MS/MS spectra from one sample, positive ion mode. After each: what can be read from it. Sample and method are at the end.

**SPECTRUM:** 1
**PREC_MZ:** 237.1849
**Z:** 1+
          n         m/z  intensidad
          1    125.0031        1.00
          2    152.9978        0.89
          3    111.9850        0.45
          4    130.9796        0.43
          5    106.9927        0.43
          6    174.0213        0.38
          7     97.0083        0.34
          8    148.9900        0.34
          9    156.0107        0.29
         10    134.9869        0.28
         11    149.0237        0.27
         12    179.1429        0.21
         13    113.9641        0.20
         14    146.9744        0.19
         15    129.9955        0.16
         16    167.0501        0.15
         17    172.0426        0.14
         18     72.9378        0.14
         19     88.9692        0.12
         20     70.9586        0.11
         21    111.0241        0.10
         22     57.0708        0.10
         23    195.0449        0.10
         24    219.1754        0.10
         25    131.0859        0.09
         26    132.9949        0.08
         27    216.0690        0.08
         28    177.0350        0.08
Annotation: Tentative composition C15H25O2+. The call may need more than this one scan. Some main peaks are unassigned, so the spectrum may be mixed. The spectrum may be mixed. tR 10.3 min. Energy setting: 30.

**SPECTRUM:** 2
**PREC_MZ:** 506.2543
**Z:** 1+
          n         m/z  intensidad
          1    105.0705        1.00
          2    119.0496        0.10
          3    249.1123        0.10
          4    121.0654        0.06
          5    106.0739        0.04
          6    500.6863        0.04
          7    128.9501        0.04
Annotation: Ion C30H36NO6+, likely [M+NH4]+ of C30H32O6; structure open. tR 10.9 min. Energy setting: 30.
Peaks:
- 249.1123 = C14H17O4+
- 121.0654 = C8H9O+
- 119.0496 = C8H7O+
- 105.0705 = C8H9+
Candidates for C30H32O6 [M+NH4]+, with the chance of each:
- 0.11 Cc1ccc(C2OCC(C3OC(c4ccc(C)cc4)OC4COC(c5ccc(C)cc5)OC43)O2)cc1
- 0.89 other

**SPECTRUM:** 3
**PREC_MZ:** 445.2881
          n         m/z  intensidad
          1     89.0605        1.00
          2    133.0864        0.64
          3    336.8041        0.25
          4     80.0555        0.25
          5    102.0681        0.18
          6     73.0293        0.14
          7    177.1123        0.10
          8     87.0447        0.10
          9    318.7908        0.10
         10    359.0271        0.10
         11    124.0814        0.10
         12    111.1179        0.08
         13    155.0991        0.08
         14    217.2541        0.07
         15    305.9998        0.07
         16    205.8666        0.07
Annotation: No annotation. tR 10.7 min. Energy setting: 30.

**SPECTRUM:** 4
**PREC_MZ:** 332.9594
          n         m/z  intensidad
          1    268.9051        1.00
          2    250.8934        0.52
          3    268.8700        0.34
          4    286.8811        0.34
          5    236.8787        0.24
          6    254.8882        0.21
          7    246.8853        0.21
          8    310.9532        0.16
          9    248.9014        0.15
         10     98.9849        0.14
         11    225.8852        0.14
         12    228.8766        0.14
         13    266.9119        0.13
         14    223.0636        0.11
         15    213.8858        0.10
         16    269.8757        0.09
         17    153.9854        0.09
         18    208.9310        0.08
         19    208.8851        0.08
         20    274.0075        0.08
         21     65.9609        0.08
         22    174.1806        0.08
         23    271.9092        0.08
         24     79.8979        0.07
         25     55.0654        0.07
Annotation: Likely inorganic or metal-containing ion. tR 10.6 min. Energy setting: 30.

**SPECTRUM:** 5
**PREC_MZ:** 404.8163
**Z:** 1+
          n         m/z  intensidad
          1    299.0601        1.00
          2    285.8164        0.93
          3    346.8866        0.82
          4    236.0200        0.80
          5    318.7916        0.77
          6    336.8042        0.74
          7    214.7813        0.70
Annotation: Likely inorganic or metal-containing ion. tR 10.7 min. Energy setting: 30.

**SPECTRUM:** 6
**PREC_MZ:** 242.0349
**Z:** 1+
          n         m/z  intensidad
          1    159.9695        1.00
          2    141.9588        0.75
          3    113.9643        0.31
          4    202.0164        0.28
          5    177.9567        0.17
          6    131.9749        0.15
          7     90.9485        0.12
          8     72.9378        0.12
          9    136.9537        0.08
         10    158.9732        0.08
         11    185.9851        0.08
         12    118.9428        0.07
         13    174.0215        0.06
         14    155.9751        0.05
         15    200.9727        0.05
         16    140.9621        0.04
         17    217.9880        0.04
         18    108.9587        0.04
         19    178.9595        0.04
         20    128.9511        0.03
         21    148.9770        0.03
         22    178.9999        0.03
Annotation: Likely inorganic or metal-containing ion. tR 10.8 min. Energy setting: 30.

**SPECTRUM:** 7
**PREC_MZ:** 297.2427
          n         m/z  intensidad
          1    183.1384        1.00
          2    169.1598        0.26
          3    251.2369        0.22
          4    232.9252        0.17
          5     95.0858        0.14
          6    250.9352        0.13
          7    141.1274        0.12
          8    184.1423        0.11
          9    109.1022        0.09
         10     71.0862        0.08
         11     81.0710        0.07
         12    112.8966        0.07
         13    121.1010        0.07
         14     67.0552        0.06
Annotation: Ion C18H33O3+, likely [M+H]+ of C18H32O3; structure open. tR 10.8 min. Energy setting: 30.
Peaks:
- 251.2369 = C17H31O+ (loss of CH2O2)
- 183.1384 = C11H19O2+ (loss of C7H14O)
- 169.1598 = C11H21O+ (loss of C7H12O2)
- 141.1274 = C9H17O+ (loss of C9H16O2)
- 121.1010 = C9H13+ (loss of C9H20O3)
- 109.1022 = C8H13+ (loss of C10H20O3)
- 95.0858 = C7H11+
- 81.0710 = C6H9+
- 71.0862 = C5H11+
- 67.0552 = C5H7+

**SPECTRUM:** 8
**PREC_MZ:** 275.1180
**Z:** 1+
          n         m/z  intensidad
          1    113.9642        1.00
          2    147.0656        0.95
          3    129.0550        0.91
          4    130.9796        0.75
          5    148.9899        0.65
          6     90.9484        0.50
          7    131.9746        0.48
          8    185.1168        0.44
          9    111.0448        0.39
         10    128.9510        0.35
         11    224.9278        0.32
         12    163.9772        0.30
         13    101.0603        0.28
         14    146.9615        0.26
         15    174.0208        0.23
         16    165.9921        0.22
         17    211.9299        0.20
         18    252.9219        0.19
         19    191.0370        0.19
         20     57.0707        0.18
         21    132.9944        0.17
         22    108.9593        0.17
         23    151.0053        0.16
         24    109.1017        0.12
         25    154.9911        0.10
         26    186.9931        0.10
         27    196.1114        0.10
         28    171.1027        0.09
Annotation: Reads as iron adduct ion (FeC11H25NO3+). tR 10.9 min. Energy setting: 30.

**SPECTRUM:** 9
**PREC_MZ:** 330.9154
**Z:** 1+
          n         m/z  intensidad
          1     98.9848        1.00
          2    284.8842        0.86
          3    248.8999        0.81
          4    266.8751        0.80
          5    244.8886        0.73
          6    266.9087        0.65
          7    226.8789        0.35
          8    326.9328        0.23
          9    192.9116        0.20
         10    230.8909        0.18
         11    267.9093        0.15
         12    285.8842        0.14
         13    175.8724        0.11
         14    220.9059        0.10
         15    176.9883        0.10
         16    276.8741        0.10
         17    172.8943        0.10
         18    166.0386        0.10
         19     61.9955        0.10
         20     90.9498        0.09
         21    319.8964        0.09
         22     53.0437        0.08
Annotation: Likely inorganic or metal-containing ion. The spectrum may be mixed. tR 10.7 min. Energy setting: 30.

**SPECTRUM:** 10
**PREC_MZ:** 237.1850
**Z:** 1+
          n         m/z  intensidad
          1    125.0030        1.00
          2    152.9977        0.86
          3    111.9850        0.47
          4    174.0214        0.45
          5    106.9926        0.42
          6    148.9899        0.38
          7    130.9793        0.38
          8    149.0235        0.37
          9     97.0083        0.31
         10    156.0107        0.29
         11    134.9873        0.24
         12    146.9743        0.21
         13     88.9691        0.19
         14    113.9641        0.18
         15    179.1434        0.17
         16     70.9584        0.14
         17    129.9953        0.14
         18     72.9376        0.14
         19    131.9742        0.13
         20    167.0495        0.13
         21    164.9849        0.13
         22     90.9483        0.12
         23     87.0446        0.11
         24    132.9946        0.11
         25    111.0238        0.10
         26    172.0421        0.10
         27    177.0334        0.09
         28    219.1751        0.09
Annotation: Tentative composition C15H25O2+. The call may need more than this one scan. Some main peaks are unassigned, so the spectrum may be mixed. The spectrum may be mixed. tR 10.9 min. Energy setting: 30.

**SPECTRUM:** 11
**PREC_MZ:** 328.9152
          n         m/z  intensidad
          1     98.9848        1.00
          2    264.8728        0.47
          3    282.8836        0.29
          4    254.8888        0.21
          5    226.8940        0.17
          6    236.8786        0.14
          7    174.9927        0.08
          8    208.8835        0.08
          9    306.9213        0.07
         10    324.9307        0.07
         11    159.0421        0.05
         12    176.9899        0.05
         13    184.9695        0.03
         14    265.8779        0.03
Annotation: Likely inorganic or metal-containing ion. The spectrum may be mixed. tR 10.5 min. Energy setting: 30.

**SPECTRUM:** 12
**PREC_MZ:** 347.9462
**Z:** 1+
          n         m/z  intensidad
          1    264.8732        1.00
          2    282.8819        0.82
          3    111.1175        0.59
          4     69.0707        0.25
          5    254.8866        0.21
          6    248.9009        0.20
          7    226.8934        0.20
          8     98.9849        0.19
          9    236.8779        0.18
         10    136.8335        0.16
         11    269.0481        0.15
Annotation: Likely inorganic or metal-containing ion. tR 10.7 min. Energy setting: 30.

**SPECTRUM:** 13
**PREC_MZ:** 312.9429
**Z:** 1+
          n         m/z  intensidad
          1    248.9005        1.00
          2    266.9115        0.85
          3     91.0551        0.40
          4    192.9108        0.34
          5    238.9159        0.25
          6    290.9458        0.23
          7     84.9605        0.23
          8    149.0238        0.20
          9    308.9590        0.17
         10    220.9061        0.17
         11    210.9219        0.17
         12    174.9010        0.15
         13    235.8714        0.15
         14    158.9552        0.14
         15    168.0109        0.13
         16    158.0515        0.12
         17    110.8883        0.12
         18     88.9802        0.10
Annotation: Likely inorganic or metal-containing ion. tR 10.8 min. Energy setting: 30.

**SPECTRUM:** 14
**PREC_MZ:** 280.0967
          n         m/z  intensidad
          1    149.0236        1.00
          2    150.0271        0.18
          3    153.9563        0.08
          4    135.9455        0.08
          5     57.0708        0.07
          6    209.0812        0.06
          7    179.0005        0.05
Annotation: Tentative formulas, best first: C17H14NO3+ 0.53. If right, neutral C17H13NO3, [M+H]+. The spectrum may be mixed. tR 10.4 min. Energy setting: 30.

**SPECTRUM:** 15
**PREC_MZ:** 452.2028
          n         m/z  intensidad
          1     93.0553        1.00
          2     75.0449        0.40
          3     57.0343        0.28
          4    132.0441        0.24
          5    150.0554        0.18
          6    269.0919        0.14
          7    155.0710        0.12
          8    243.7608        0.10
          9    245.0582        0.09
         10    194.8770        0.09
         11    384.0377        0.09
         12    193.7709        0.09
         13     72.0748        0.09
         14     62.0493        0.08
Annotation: Ion C21H30N3O8+, likely [M+NH4]+ of C21H26N2O8; structure open. Class: Benzene and substituted derivatives. This scan alone may not settle the call. tR 10.4 min. Energy setting: 30.
Peaks:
- 155.0710 = C8H11O3+
- 150.0554 = C8H8NO2+
- 132.0441 = C8H6NO+
- 93.0553 = C3H9O3+
- 75.0449 = C3H7O2+
- 57.0343 = C3H5O+
Candidates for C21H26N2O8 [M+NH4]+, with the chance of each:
- 0.17 O=C(Nc1ccc(Cc2ccc(NC(=O)OCC(O)CO)cc2)cc1)OCC(O)CO (in silico)
- 0.05 O=C(Nc1ccc(Cc2ccc(NC(=O)OC(CO)CO)cc2)cc1)OC(CO)CO
- 0.78 other

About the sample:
Species named by the depositors: Reticulitermes speratus
Acquired on: Q Exactive
Sample: tissue: King food; organism: Reticulitermes speratus; isolate: KF_MT548
